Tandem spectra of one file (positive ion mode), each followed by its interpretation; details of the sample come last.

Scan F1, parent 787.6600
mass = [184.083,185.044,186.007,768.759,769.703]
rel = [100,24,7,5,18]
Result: Ion formula probably C45H90N2O6P+. What was isolated is the M+2 isotope of that ion. RT 22.4 min.

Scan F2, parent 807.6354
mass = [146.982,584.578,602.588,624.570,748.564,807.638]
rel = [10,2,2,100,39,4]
assignment = ["C2H5NaO4P+","","","","C42H80NNaO6P+ loss of C3H9N","C45H89N2NaO6P+ (precursor)"]
Result: A weak lead: SM 40:2;O2, C45H89N2O6P, [M+Na]+. (p = 0.51). RT 22.4 min.

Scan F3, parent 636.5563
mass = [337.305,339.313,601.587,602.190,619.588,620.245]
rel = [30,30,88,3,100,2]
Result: Likely inorganic or metal-containing ion. (p = 0.80). RT 22.5 min.

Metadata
Source: Homo sapiens
Acquired on: LTQ Velos ETD
Clinical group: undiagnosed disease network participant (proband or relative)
Method: LC-MS/MS lipidomics positive mode
Material: blood plasma
Title: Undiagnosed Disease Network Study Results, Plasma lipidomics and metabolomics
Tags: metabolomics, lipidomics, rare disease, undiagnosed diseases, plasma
